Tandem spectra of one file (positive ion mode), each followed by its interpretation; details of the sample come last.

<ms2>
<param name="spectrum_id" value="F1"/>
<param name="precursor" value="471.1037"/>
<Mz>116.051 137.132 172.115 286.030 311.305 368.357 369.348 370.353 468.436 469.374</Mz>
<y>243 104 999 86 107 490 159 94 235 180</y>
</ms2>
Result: Tentative composition C26H16N4NaO4+. Another ion of the same compound would help confirm this. Much of the strong signal is not assigned to this ion. Retention time: 7.4 min.

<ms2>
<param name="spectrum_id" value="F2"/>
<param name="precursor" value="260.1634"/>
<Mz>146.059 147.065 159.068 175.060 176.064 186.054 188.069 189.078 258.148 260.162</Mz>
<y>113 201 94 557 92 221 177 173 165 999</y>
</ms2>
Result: C16H22NO2+; most likely C16H21NO2 as [M+H]+. No structure assigned. Retention time: 8.1 min.

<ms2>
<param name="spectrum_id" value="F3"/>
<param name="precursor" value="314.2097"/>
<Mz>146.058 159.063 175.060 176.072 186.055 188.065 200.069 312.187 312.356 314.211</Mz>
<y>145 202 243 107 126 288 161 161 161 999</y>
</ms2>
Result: Tentative composition C20H28NO2+. Retention time: 7.6 min.

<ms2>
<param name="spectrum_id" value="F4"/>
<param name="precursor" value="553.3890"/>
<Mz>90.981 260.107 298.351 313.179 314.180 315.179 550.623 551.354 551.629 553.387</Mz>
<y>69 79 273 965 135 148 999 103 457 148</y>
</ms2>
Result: Tentative composition C30H58NaO5S+. Another ion of the same compound would help confirm this. Much of the strong signal is not assigned to this ion. Retention time: 7.7 min.

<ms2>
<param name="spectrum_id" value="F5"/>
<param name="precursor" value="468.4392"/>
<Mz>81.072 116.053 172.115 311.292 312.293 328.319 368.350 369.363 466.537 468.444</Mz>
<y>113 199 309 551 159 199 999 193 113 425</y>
<label>"" "" "" "C20H39O2+" "" "C20H42NO2+" "C23H46NO2+" "" "" "precursor"</label>
</ms2>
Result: [M+H]+ of C29H57NO3; a weak lead is CCCCCCCCCCCCCCCCCC(=O)OCCN1C(C)(C)CC(O)CC1(C)C or something close to it. Likely class: Fatty Acyls. This scan alone may not settle the call. Retention time: 7.6 min.
Possible structures for C29H57NO3 [M+H]+ (probability): CCCCCCCCCCCCCCCCCC(=O)OCCN1C(C)(C)CC(O)CC1(C)C, p=65%; none of these, p=35%

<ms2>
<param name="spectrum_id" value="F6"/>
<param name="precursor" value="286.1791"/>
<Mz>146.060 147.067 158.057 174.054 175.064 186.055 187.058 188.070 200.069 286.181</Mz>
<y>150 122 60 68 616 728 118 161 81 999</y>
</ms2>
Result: Probably not a sample metabolite as such: calcium adduct ion, CaC15H29NNa+. Retention time: 7.8 min.

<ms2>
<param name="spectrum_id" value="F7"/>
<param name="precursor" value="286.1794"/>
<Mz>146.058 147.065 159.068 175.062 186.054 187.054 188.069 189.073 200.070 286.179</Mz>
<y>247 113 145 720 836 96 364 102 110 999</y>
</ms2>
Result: Probably not a sample metabolite as such: calcium adduct ion, CaC15H29NNa+. Retention time: 7.6 min.

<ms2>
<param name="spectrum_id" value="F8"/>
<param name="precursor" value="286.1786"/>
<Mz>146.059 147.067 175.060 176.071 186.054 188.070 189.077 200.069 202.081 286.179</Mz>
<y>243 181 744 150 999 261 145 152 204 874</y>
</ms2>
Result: Probably not a sample metabolite as such: calcium adduct ion, CaC15H29NNa+. Retention time: 7.9 min.

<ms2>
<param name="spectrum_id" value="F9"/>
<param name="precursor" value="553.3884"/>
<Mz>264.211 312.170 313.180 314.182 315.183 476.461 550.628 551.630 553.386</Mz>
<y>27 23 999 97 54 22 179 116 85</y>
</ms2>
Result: Tentative composition C30H58NaO5S+. Retention time: 7.6 min.
Possible structures for C30H58O5S [M+Na]+ (probability): Didodecyl 3,3'-sulphinylbispropionate, CCCCCCCCCCCCOC(=O)CC[S+]([O-])CCC(=O)OCCCCCCCCCCCC, p=37%; none of these, p=63%

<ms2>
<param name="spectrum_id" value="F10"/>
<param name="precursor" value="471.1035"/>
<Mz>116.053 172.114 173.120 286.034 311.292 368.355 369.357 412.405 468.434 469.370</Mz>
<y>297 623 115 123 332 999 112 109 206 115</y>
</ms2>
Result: Tentative composition C26H16N4NaO4+. Another ion of the same compound would help confirm this. Much of the strong signal is not assigned to this ion. Retention time: 7.5 min.

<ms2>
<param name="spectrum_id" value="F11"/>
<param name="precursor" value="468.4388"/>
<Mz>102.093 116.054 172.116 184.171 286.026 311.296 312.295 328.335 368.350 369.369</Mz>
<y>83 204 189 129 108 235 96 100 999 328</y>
<label>"C5H12NO+" "" "" "C11H22NO+" "" "C20H39O2+" "" "" "C23H46NO2+" "C24H49O2+ loss of C5H9NO"</label>
</ms2>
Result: [M+H]+ of C29H57NO3; a weak lead is CCCCCCCCCCCCCCCCCC(=O)OCCN1C(C)(C)CC(O)CC1(C)C or something close to it. This scan alone may not settle the call. Retention time: 7.5 min.
Possible structures for C29H57NO3 [M+H]+ (probability): CCCCCCCCCCCCCCCCCC(=O)OCCN1C(C)(C)CC(O)CC1(C)C, p=56%; none of these, p=44%

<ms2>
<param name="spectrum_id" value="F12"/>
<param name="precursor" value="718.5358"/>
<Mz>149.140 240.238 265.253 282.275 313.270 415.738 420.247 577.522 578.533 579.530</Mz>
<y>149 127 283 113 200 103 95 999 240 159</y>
<label>"" "" "C18H33O+" "" "C19H37O3+" "" "C20H39NO6P+" "C37H69O4+" "C33H73NO4P+" ""</label>
</ms2>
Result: Likely the lipid PE 34:1 (C39H76NO8P, [M+H]+). Retention time: 8.7 min.

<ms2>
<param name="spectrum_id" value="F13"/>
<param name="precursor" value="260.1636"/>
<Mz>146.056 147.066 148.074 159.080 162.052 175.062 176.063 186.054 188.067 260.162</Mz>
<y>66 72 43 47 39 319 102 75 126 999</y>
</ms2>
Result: Tentative composition C16H22NO2+. This scan alone may not settle the call. Retention time: 8.4 min.

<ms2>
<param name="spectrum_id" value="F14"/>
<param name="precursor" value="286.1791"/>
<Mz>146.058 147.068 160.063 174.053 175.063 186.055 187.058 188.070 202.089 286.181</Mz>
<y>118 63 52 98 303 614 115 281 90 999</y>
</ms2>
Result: Probably not a sample metabolite as such: calcium adduct ion, CaC15H29NNa+. Retention time: 8.0 min.

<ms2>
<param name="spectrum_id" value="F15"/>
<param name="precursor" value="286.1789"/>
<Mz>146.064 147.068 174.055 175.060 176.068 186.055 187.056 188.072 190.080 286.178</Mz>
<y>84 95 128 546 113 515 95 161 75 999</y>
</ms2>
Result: Tentative composition C18H24NO2+. This scan alone may not settle the call. Retention time: 8.3 min.

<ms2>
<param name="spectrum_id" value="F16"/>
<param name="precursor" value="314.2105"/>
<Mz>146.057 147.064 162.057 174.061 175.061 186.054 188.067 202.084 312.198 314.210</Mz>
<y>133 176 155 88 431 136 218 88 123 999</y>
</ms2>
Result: Tentative composition C20H28NO2+. Retention time: 7.6 min.

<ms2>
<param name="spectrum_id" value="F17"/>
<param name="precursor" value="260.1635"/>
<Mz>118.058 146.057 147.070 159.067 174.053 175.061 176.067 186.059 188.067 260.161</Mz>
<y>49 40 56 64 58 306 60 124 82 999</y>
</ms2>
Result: Tentative composition C16H22NO2+. This scan alone may not settle the call. Retention time: 8.3 min.

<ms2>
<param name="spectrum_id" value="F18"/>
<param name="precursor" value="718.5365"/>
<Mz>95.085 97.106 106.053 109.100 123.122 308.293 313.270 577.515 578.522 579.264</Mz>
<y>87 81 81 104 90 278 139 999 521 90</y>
<label>"C7H11+" "" "" "C8H13+" "" "C20H38NO+" "C19H37O3+" "C37H69O4+" "C33H73NO4P+" ""</label>
</ms2>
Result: C39H77NO8P+; most likely C39H76NO8P as [M+H]+. No structure assigned. Likely class: Glycerophospholipids. Retention time: 8.7 min.

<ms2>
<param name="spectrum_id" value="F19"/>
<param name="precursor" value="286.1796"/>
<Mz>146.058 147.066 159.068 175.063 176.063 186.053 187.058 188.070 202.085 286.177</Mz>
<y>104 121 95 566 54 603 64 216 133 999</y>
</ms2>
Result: Probably not a sample metabolite as such: calcium adduct ion, CaC15H29NNa+. Retention time: 8.1 min.

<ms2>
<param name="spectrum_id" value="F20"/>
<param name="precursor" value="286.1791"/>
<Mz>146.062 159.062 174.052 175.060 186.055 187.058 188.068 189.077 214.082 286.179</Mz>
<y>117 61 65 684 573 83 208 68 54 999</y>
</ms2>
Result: Tentative composition C18H24NO2+. This scan alone may not settle the call. Retention time: 7.5 min.

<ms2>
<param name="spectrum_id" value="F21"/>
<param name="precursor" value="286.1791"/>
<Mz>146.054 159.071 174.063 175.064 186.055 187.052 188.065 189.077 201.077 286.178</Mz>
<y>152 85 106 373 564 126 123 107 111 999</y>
<label>"" "" "" "" "C11H8NO2+" "" "" "" "" "precursor"</label>
</ms2>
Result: Tentative composition C18H24NO2+. This scan alone may not settle the call. Retention time: 8.3 min.
Possible structures for C18H23NO2 [M+H]+ (probability): 1-hydroxy-2-(non-1-en-1-yl)quinolin-4-one, CCCCCCCC=Cc1cc(=O)c2ccccc2n1O, p=12%; CCCCCCCC=Cc1[nH]c2ccccc2c(=O)c1O (in silico), p=6%; 3-(3-cyclohexylpropyl)-4-hydroxy-1H-quinolin-2-one, O=c1[nH]c2ccccc2c(O)c1CCCC1CCCCC1, p=3%; none of these, p=79%

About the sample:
Species: Pseudomonas aeruginosa
MS platform: microTOF LC
Extract: ethyl acetate/methanol
Genotype: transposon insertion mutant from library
Strain: PA14
Study: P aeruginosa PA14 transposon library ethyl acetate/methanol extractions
Tags: proteomics
Repository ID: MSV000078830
